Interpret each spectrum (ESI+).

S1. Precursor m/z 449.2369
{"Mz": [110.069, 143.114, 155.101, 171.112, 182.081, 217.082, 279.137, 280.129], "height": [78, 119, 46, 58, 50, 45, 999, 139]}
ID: Likely formula C22H32N4O6 ([M+H]+, ion C22H33N4O6+). This scan alone may not settle the call. Estimated probability 0.86. RT 2.8 min.
Fragment ions: m/z 171.112 C8H15N2O2+ | m/z 182.081 C9H12NO3+ | m/z 217.082 C8H13N2O5+ | m/z 279.137 C19H19O2+

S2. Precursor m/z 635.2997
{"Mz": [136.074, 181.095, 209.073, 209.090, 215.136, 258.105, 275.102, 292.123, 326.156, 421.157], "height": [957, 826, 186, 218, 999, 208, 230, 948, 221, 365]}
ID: Likely formula C29H42N6O10 ([M+H]+, ion C29H43N6O10+). Likely class: Carboxylic acids and derivatives. This scan alone may not settle the call. Estimated probability 0.85. RT 2.8 min.
Structure candidates for C29H42N6O10 [M+H]+, most likely first: CC(C)C(NC(=O)C1CCCN1C(=O)C(CCC(=O)O)NC(=O)C(CCC(N)=O)NC(=O)C(N)Cc1ccc(O)cc1)C(=O)O (in silico) 0.17 | something else 0.83
Fragment ions: m/z 209.090 C10H13N2O3+ | m/z 292.123 C9H18N5O6+

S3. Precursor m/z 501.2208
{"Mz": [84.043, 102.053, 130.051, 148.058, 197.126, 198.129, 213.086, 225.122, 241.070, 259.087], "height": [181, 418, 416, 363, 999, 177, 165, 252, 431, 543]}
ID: Likely formula C21H32N4O10 ([M+H]+, ion C21H33N4O10+). Likely class: Polypeptides. Estimated probability 0.84. RT 2.8 min.
Structure candidates for C21H32N4O10 [M+H]+, most likely first: CC(C)CC(NC(=O)C1CCC(=O)N1)C(=O)NC(CCC(=O)O)C(=O)NC(CCC(=O)O)C(=O)O (in silico) 0.08 | CCC(C)C(NC(=O)C1CCC(=O)N1)C(=O)NC(CCC(=O)O)C(=O)NC(CCC(=O)O)C(=O)O (in silico) 0.07 | something else 0.85
Fragment ions: m/z 84.043 C4H6NO+ | m/z 197.126 C10H17N2O2+ | m/z 213.086 C9H13N2O4+ | m/z 225.122 C11H17N2O3+

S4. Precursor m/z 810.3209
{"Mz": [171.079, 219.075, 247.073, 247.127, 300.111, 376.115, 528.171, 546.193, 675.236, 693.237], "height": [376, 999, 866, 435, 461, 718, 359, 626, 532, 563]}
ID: Tentative composition C31H52N7O16S+. Estimated probability 0.66. RT 2.8 min.
Structure candidates for C31H51N7O16S [M+H]+, most likely first: CSCCC(NC(=O)C(N)CC(=O)O)C(=O)NC(CCC(=O)O)C(=O)NC(CO)C(=O)NC(C(=O)NC(CCC(=O)O)C(=O)NC(C(=O)O)C(C)C)C(C)O (in silico) 0.12 | something else 0.88
Fragment ions: m/z 171.079 C12H11O+ | m/z 219.075 C11H11N2O3+

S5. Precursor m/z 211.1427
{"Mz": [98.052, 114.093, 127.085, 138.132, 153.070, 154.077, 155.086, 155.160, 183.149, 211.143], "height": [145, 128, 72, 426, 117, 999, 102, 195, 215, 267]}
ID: Tentative composition C11H19N2O2+. Much of the strong signal is not assigned to this ion. RT 2.9 min.

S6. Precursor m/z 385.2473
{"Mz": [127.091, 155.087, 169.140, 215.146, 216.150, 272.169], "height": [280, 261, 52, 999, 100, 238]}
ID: The ion is C18H33N4O5+. This scan alone may not settle the call. RT 3.0 min.

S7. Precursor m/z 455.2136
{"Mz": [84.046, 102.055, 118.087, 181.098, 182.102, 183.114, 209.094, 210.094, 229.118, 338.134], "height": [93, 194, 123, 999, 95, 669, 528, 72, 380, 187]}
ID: The ion is C20H31N4O8+. RT 3.0 min.

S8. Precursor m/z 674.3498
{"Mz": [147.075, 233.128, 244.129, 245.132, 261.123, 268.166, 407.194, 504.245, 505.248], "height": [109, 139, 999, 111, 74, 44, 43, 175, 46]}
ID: Tentatively CC(N)C(=O)NC(C(=O)N1CCCC1C(=O)NC(Cc1ccc(O)cc1)C(=O)N1CCCC1C(=O)NC(CCC(N)=O)C(=O)O)C(C)C or a related isomer (C32H47N7O9, [M+H]+). Estimated probability 0.51. RT 3.0 min.
Structure candidates for C32H47N7O9 [M+H]+, most likely first: CC(N)C(=O)NC(C(=O)N1CCCC1C(=O)NC(Cc1ccc(O)cc1)C(=O)N1CCCC1C(=O)NC(CCC(N)=O)C(=O)O)C(C)C 0.51 | something else 0.49
Fragment ions: m/z 147.075 C5H11N2O3+ | m/z 233.128 C13H17N2O2+ | m/z 261.123 C14H17N2O3+

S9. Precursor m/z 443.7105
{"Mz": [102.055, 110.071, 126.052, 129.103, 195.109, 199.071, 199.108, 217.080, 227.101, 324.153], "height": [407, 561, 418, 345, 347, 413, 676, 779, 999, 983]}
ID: Fragments with one fitting formula: 129.103 C6H13N2O+, 102.055 C4H8NO2+. RT 3.1 min.

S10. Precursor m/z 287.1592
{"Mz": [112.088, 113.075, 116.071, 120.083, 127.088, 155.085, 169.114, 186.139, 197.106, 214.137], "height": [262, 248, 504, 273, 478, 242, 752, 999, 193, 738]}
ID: Fragments with one fitting formula: 155.085 C12H11+, 116.071 C5H10NO2+. RT 3.1 min.

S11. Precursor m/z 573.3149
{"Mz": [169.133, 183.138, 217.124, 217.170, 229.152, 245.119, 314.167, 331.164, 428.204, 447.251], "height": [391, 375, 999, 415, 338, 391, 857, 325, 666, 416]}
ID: Likely formula C27H40N8O6 ([M+H]+, ion C27H41N8O6+). This scan alone may not settle the call. Estimated probability 0.88. RT 3.1 min.
Fragment ions: m/z 169.133 C9H17N2O+ | m/z 183.138 C11H19O2+ | m/z 217.170 C14H21N2+ | m/z 314.167 C14H24N3O5+ | m/z 447.251 C25H31N6O2+

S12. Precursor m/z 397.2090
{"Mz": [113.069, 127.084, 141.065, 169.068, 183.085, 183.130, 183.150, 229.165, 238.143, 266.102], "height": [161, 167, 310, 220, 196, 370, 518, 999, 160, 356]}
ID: Tentative composition C18H29N4O6+. This scan alone may not settle the call. Estimated probability 0.69. RT 3.1 min.
Fragment ions: m/z 141.065 C6H9N2O2+ | m/z 229.165 C10H21N4O2+ | m/z 238.143 C13H20NO3+ | m/z 266.102 C13H16NO5+

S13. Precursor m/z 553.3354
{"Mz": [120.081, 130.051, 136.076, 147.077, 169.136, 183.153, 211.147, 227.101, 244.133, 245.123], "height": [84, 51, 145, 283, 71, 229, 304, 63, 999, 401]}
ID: Tentatively CC(C)CC(N)C(=O)N1CCCC1C(=O)NC(C(=O)N1CCCC1C(=O)NC(CCC(N)=O)C(=O)O)C(C)C or a related isomer (C26H44N6O7, [M+H]+). Estimated probability 0.50. RT 3.1 min.
Structure candidates for C26H44N6O7 [M+H]+, most likely first: CC(C)CC(N)C(=O)N1CCCC1C(=O)NC(C(=O)N1CCCC1C(=O)NC(CCC(N)=O)C(=O)O)C(C)C 0.50 | CCC(C)C(N)C(=O)N1CCCC1C(=O)NC(C(=O)N1CCCC1C(=O)NC(CCC(N)=O)C(=O)O)C(C)C (in silico) 0.07 | something else 0.43
Fragment ions: m/z 120.081 C8H10N+ | m/z 136.076 C8H10NO+ | m/z 147.077 C5H11N2O3+ | m/z 211.147 C16H19+ | m/z 244.133 C15H18NO2+ | m/z 245.123 C9H17N4O4+

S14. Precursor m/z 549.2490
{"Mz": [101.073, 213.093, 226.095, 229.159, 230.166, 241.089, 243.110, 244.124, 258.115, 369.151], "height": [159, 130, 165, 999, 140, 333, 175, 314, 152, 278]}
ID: Unknown. RT 3.1 min.

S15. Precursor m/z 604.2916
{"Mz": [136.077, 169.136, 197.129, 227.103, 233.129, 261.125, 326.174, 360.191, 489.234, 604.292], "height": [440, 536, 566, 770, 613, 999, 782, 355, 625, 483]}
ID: Likely beta-casochemotide-1, CC(C)C(NC(=O)C1CCCN1C(=O)C(N)Cc1ccc(O)cc1)C(=O)NC(CCC(=O)O)C(=O)N1CCCC1C(=O)O or a close isomer (C29H41N5O9, [M+H]+). Estimated probability 0.74. RT 3.2 min.
Structure candidates for C29H41N5O9 [M+H]+, most likely first: beta-casochemotide-1, CC(C)C(NC(=O)C1CCCN1C(=O)C(N)Cc1ccc(O)cc1)C(=O)NC(CCC(=O)O)C(=O)N1CCCC1C(=O)O 0.74 | something else 0.26
Fragment ions: m/z 197.129 C10H17N2O2+ | m/z 227.103 C10H15N2O4+ | m/z 233.129 C13H17N2O2+ | m/z 326.174 C20H24NO3+ | m/z 489.234 C24H33N4O7+ | m/z 604.292 C29H42N5O9+ precursor

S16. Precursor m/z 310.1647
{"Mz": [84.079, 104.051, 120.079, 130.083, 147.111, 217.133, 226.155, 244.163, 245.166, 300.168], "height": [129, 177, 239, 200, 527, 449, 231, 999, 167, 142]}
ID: Fragments with one fitting formula: 147.111 C6H15N2O2+, 84.079 C5H10N+. RT 3.2 min.

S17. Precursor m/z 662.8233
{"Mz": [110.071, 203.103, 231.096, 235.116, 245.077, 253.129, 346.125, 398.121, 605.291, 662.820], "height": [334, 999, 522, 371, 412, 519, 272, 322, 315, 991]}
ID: Unknown. RT 3.3 min.

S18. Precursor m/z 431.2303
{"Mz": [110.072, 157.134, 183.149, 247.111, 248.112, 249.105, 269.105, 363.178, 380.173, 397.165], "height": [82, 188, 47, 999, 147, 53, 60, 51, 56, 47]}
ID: Tentatively CSCCC(NC(=O)C1CCCN1C(=O)C(CC(C)C)NC(=O)C(C)N)C(=O)O or a related isomer (C19H34N4O5S, [M+H]+). Likely class: Polypeptides. This scan alone may not settle the call. Estimated probability 0.51. RT 3.3 min.
Structure candidates for C19H34N4O5S [M+H]+, most likely first: CCC(C)C(NC(=O)C(C)N)C(=O)N1CCCC1C(=O)NC(CCSC)C(=O)O 0.30 | CSCCC(NC(=O)C1CCCN1C(=O)C(CC(C)C)NC(=O)C(C)N)C(=O)O 0.15 | something else 0.55
Fragment ions: m/z 183.149 C10H19N2O+ | m/z 247.111 C10H19N2O3S+ | m/z 269.105 C11H17N4O2S+

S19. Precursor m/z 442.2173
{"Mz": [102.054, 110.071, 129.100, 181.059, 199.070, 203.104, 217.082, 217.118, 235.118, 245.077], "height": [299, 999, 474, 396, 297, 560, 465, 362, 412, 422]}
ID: Fragments with one fitting formula: 102.054 C4H8NO2+. RT 3.3 min.

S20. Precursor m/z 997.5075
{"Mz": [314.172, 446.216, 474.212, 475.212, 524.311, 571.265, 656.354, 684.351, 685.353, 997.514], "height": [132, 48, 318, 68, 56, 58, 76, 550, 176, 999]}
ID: Likely formula C46H68N12O13 ([M+H]+, ion C46H69N12O13+). Estimated probability 0.72. RT 3.3 min.
Structure candidates for C46H68N12O13 [M+H]+, most likely first: CC(C)CC(NC(=O)C1CCCN1C(=O)C(CCC(N)=O)NC(=O)C(Cc1cnc[nH]1)NC(=O)C1CCCN1C(=O)C1CCC(=O)N1)C(=O)N1CCCC1C(=O)N1CCCC1C(=O)NC(C(=O)O)C(C)O (in silico) 0.08 | CCC(C)C(NC(=O)C1CCCN1C(=O)C(CCC(N)=O)NC(=O)C(Cc1cnc[nH]1)NC(=O)C1CCCN1C(=O)C1CCC(=O)N1)C(=O)N1CCCC1C(=O)N1CCCC1C(=O)NC(C(=O)O)C(C)O (in silico) 0.03 | something else 0.89

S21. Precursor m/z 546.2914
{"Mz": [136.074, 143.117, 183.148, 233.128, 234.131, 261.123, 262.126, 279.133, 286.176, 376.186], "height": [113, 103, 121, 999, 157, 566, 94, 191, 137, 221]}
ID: Tentatively CC(N)C(=O)NC(C(=O)N1CCCC1C(=O)NC(Cc1ccc(O)cc1)C(=O)N1CCCC1C(=O)O)C(C)C or a related isomer (C27H39N5O7, [M+H]+). Likely class: Polypeptides. Estimated probability 0.63. RT 3.3 min.
Structure candidates for C27H39N5O7 [M+H]+, most likely first: CC(N)C(=O)NC(C(=O)N1CCCC1C(=O)NC(Cc1ccc(O)cc1)C(=O)N1CCCC1C(=O)O)C(C)C 0.63 | something else 0.37
Fragment ions: m/z 136.074 C8H10NO+ | m/z 143.117 C7H15N2O+ | m/z 183.148 C10H19N2O+ | m/z 233.128 C13H17N2O2+ | m/z 261.123 C14H17N2O3+ | m/z 279.133 C14H19N2O4+ | m/z 286.176 C13H24N3O4+

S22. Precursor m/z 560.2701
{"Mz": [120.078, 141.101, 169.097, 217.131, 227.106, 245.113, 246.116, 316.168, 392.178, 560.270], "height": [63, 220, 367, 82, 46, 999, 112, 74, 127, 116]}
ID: Likely CC(N)C(=O)N1CCCC1C(=O)NC(Cc1ccccc1)C(=O)N1CCCC1C(=O)NC(CCC(=O)O)C(=O)O or a close isomer (C27H37N5O8, [M+H]+). Likely class: Polypeptides. Estimated probability 0.76. RT 3.3 min.
Structure candidates for C27H37N5O8 [M+H]+, most likely first: CC(N)C(=O)N1CCCC1C(=O)NC(Cc1ccccc1)C(=O)N1CCCC1C(=O)NC(CCC(=O)O)C(=O)O 0.76 | something else 0.24
Fragment ions: m/z 141.101 C7H13N2O+ | m/z 169.097 C8H13N2O2+ | m/z 227.106 C15H15O2+ | m/z 245.113 C10H17N2O5+ | m/z 560.270 C27H38N5O8+ precursor

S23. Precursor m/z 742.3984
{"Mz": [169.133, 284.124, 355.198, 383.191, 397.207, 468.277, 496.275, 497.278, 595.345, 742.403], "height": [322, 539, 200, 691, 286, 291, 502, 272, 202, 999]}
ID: No confident match or formula. RT 3.3 min.

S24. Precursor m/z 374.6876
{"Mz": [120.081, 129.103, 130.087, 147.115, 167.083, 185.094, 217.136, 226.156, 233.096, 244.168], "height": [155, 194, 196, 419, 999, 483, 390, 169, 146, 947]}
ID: Fragments with one fitting formula: 130.087 C6H12NO2+, 129.103 C6H13N2O+, 120.081 C8H10N+. Possible markers: 120.081 (phenylalanine immonium). RT 3.4 min.

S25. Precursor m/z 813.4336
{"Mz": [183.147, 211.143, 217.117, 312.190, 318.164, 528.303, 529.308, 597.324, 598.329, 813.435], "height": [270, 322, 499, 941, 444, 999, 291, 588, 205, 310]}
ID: Likely formula C36H60N8O13 ([M+H]+, ion C36H61N8O13+). Estimated probability 0.81. RT 3.4 min.
Fragment ions: m/z 183.147 C10H19N2O+ | m/z 211.143 C11H19N2O2+ | m/z 813.435 C36H61N8O13+ precursor

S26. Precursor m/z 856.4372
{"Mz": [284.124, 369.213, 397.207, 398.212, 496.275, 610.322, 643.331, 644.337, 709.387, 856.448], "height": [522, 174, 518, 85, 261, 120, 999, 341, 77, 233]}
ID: Likely formula C37H61N9O14 ([M+H]+, ion C37H62N9O14+). Likely class: Carboxylic acids and derivatives. Estimated probability 0.85. RT 3.5 min.
Structure candidates for C37H61N9O14 [M+H]+, most likely first: CCC(C)C(NC(=O)C(CCC(=O)O)NC(=O)CNC(=O)C1CCCN1C(=O)C(NC(=O)C(N)CC(N)=O)C(C)C)C(=O)NC(C(=O)NC(CCC(=O)O)C(=O)O)C(C)C (in silico) 0.07 | CC(C)CC(NC(=O)C(CCC(=O)O)NC(=O)CNC(=O)C1CCCN1C(=O)C(NC(=O)C(N)CC(N)=O)C(C)C)C(=O)NC(C(=O)NC(CCC(=O)O)C(=O)O)C(C)C (in silico) 0.04 | something else 0.89

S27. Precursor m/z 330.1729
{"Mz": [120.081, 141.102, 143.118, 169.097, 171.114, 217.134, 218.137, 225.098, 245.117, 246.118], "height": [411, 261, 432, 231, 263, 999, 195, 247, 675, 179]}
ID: Fragments with one fitting formula: 143.118 C7H15N2O+, 120.081 C8H10N+. Possible markers: 120.081 (phenylalanine immonium). RT 3.7 min.

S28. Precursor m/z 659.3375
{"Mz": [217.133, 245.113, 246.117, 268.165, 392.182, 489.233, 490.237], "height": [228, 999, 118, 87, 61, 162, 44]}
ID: Likely CC(NC(=O)C(N)C(C)C)C(=O)N1CCCC1C(=O)NC(Cc1ccccc1)C(=O)N1CCCC1C(=O)NC(CCC(=O)O)C(=O)O or a close isomer (C32H46N6O9, [M+H]+). Estimated probability 0.80. RT 3.7 min.
Structure candidates for C32H46N6O9 [M+H]+, most likely first: CC(NC(=O)C(N)C(C)C)C(=O)N1CCCC1C(=O)NC(Cc1ccccc1)C(=O)N1CCCC1C(=O)NC(CCC(=O)O)C(=O)O 0.80 | something else 0.20
Fragment ions: m/z 217.133 C13H17N2O+ | m/z 268.165 C13H22N3O3+

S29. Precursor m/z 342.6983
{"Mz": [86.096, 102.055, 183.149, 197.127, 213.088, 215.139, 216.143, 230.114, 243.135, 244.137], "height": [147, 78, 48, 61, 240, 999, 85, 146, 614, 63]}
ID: Fragments with one fitting formula: 102.055 C4H8NO2+, 86.096 C5H12N+. RT 3.7 min.

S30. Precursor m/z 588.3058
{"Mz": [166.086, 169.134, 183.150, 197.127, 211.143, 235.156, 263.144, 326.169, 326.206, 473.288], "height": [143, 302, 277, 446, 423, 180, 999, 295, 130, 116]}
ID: Likely formula C29H41N5O8 ([M+H]+, ion C29H42N5O8+). Estimated probability 0.75. RT 3.8 min.
Structure candidates for C29H41N5O8 [M+H]+, most likely first: CC(C)C(NC(=O)C1CCCN1)C(=O)NC(CCC(=O)O)C(=O)N1CCCC1C(=O)NC(Cc1ccccc1)C(=O)O 0.11 | something else 0.89
Fragment ions: m/z 166.086 C9H12NO2+ | m/z 169.134 C9H17N2O+ | m/z 197.127 C10H17N2O2+ | m/z 211.143 C11H19N2O2+ | m/z 263.144 C19H19O+ | m/z 326.169 C15H24N3O5+ | m/z 326.206 C16H28N3O4+

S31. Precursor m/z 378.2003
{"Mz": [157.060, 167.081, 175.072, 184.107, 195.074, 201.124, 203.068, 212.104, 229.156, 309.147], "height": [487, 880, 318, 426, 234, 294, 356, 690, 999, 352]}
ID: Likely magnesium adduct ion: MgC18H30N2O5+. Estimated probability 0.60. RT 3.8 min.

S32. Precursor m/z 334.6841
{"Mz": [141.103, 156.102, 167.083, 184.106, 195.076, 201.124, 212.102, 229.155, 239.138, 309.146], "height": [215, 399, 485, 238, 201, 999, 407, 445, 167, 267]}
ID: No confident match or formula. RT 3.8 min.

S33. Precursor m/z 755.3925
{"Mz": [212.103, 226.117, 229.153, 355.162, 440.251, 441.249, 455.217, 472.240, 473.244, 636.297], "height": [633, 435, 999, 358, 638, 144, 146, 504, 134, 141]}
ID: Likely formula C33H54N8O12 ([M+H]+, ion C33H55N8O12+). Estimated probability 0.81. RT 3.9 min.
Fragment ions: m/z 226.117 C10H16N3O3+ | m/z 229.153 C11H21N2O3+

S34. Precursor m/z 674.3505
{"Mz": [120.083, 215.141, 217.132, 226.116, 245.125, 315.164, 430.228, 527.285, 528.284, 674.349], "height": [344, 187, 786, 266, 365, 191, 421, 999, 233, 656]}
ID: Tentatively CC(C)C(NC(=O)C(CO)NC(=O)C(CCC(N)=O)NC(=O)C1CCCN1C(=O)C1CCCN1C(=O)C(N)Cc1ccccc1)C(=O)O or a related isomer (C32H47N7O9, [M+H]+). This scan alone may not settle the call. Estimated probability 0.68. RT 3.9 min.
Structure candidates for C32H47N7O9 [M+H]+, most likely first: CC(C)C(NC(=O)C(CO)NC(=O)C(CCC(N)=O)NC(=O)C1CCCN1C(=O)C1CCCN1C(=O)C(N)Cc1ccccc1)C(=O)O 0.68 | something else 0.32
Fragment ions: m/z 217.132 C13H17N2O+ | m/z 527.285 C28H39N4O6+ | m/z 528.284 C25H42N3O9+ | m/z 674.349 C32H48N7O9+ precursor

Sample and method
Source: Staphylococcus aureus
Mass spectrometer: impact
Strain: D712
Method: positive polarity, MS2
Medium: RPMI + 10% LB
Time: 1.50 h
Dataset: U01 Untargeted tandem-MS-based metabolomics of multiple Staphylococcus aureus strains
